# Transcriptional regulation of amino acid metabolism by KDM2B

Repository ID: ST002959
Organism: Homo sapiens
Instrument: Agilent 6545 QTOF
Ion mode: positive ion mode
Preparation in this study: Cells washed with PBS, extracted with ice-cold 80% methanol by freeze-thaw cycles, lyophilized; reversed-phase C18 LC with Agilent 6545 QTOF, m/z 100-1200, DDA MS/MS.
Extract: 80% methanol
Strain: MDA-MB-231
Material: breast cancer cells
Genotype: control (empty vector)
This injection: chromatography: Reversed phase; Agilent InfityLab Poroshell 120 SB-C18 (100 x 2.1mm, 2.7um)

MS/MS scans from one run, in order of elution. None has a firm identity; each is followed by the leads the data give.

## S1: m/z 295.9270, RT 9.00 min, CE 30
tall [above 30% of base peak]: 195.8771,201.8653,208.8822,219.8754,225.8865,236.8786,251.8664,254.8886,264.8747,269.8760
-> Likely inorganic or metal-containing ion. (p = 0.80)

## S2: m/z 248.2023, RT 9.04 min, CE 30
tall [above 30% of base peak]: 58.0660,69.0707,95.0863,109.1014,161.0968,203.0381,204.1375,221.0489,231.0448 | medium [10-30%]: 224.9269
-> Low-mass fragments fit 109.1014 C8H13+, 95.0863 C7H11+.

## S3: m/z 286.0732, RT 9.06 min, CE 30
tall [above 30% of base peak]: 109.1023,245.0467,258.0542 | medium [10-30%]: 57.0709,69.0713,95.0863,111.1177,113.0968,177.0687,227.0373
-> Low-mass fragments fit 113.0968 C7H13O+.

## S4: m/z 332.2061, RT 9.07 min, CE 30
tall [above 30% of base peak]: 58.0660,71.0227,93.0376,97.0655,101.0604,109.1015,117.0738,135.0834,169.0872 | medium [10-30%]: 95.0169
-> Low-mass fragments fit 169.0872 C9H13O3+, 109.1015 C8H13+, 97.0655 C6H9O+.

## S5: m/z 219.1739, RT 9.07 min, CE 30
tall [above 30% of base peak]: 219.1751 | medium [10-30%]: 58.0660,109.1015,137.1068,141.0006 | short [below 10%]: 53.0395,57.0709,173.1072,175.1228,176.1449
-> Fragments: 109.1015 C8H13+, 57.0709 C4H9+, 53.0395 C4H5+. Best ion formula, uncertain: C15H23O+.

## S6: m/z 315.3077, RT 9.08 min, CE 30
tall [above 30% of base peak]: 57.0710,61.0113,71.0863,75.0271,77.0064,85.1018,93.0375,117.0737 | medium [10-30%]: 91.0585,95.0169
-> Low-mass fragments fit 85.1018 C6H13+, 71.0863 C5H11+.

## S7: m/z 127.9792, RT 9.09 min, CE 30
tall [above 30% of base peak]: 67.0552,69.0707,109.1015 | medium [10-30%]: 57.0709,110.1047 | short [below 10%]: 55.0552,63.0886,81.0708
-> Reads as iron adduct ion (FeC3H6NO+). This scan alone may not settle the call. (p = 0.92) The spectrum may be mixed.

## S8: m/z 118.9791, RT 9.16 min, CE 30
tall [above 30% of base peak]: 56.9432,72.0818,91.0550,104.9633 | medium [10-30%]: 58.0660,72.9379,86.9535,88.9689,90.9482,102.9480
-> Likely inorganic or metal-containing ion. (p = 0.80)

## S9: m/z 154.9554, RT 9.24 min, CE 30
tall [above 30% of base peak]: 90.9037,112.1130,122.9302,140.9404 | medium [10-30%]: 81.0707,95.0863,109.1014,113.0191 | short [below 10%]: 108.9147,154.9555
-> Losses from the precursor: CH4O to 122.9302.

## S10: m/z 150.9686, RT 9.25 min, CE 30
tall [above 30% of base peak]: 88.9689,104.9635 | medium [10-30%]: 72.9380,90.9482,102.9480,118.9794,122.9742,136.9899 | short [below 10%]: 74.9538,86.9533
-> Likely inorganic or metal-containing ion. (p = 0.80)

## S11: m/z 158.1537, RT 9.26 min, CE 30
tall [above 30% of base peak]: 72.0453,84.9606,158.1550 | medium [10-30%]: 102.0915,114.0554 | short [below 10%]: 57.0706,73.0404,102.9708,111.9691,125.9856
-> Losses from the precursor: C4H8 to 102.0915. C9H20NO+; most likely C9H19NO as [M+H]+. No structure assigned.

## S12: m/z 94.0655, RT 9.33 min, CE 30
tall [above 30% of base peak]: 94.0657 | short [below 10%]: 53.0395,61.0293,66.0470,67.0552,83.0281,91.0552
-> Losses from the precursor: HCN to 67.0552. Best ion formula, uncertain: C6H8N+. (p = 0.89)

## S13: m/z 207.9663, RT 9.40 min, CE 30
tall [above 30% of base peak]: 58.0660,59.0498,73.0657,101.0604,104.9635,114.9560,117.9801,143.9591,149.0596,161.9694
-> No annotation.

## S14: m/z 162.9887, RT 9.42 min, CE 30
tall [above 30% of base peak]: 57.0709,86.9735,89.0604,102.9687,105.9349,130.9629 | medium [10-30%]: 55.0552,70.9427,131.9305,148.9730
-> Likely inorganic or metal-containing ion. (p = 0.80) The spectrum may be mixed.

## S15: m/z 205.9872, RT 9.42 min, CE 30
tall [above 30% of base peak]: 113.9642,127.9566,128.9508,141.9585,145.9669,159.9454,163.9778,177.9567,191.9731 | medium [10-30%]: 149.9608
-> Likely inorganic or metal-containing ion. (p = 0.80)

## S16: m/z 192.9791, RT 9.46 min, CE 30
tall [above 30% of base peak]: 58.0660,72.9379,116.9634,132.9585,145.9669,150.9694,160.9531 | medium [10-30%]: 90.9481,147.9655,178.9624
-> Likely inorganic or metal-containing ion. (p = 0.80)

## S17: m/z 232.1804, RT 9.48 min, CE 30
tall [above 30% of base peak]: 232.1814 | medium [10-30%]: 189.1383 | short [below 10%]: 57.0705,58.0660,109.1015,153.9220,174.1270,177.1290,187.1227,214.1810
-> Losses from the precursor: C2H7N to 187.1227. Best ion formula, uncertain: C14H22N3+. This spectrum alone may not be enough to confirm it.

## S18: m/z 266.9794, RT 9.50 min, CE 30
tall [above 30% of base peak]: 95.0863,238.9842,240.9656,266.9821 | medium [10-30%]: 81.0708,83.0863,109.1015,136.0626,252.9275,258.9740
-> Unassigned.

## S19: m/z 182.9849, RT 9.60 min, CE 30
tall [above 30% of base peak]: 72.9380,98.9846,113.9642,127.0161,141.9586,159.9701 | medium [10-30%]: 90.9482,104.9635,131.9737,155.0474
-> Likely inorganic or metal-containing ion. (p = 0.80)

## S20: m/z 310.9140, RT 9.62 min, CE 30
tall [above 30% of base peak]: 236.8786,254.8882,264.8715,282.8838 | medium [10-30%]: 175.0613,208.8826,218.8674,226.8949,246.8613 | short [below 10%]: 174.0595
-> Likely inorganic or metal-containing ion. (p = 0.80)

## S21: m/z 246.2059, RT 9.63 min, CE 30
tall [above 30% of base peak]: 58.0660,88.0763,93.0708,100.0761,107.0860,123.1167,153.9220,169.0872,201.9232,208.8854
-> Best ion formula, uncertain: C13H28NO3+.

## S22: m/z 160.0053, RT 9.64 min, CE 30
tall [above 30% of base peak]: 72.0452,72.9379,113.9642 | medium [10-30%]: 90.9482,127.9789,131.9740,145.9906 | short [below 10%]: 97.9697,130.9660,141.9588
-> Likely inorganic or metal-containing ion. (p = 0.80)

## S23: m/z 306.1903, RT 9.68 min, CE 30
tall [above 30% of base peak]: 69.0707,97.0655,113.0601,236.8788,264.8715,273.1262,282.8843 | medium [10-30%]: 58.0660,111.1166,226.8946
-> Best ion formula, uncertain: C14H28NO6+. This scan alone may not settle the call. (p = 0.81)

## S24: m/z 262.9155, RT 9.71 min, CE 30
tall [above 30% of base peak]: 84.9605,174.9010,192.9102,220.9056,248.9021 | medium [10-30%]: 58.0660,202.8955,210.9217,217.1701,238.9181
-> Likely inorganic or metal-containing ion. (p = 0.80) The spectrum may be mixed.

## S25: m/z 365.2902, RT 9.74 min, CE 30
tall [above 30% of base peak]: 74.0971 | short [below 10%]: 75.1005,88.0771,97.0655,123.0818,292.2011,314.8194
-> Low-mass fragments fit 74.0971 C4H12N+. Candidate ion formulas, none certain: C20H37N4O2+ (score 0.48, explains 47%).

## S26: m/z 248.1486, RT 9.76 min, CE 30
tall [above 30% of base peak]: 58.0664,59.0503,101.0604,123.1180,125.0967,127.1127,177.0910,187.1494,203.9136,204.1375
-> Best ion formula, uncertain: C11H22NO5+. This scan alone may not settle the call.

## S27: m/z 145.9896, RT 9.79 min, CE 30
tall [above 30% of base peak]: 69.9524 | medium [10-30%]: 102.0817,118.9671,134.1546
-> Likely inorganic or metal-containing ion. (p = 0.65)

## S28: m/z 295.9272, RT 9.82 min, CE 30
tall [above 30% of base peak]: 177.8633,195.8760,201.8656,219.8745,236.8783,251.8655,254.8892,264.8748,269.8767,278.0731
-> Likely inorganic or metal-containing ion. (p = 0.80)

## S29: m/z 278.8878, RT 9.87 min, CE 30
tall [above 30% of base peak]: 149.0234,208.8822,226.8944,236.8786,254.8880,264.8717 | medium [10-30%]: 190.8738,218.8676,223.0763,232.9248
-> Likely inorganic or metal-containing ion. (p = 0.80)

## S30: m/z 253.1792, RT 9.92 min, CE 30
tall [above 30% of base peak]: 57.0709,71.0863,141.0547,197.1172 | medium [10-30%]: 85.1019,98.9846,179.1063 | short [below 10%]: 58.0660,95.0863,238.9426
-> Losses from the precursor: C4H8 to 197.1172. Peaks explained: 197.1172 C11H17O3+, 71.0863 C5H11+, 57.0709 C4H9+. C15H25O3+; most likely C15H24O3 as [M+H]+. No structure assigned. (p = 0.77)

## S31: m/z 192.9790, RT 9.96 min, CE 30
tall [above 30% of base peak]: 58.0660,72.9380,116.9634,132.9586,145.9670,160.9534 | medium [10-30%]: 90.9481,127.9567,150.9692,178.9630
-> Likely inorganic or metal-containing ion. (p = 0.80)

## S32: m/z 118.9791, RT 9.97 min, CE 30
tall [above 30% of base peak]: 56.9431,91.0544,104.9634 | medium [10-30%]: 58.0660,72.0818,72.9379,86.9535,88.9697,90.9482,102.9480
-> Likely inorganic or metal-containing ion. This scan alone may not settle the call. (p = 0.78)

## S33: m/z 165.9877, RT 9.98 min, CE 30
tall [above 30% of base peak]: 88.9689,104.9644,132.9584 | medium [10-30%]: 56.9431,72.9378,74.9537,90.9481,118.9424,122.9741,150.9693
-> Likely inorganic or metal-containing ion. (p = 0.80)

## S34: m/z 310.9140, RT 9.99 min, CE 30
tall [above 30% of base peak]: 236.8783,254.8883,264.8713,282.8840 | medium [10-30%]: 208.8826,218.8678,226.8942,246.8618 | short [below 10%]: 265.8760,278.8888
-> Likely inorganic or metal-containing ion. (p = 0.80)
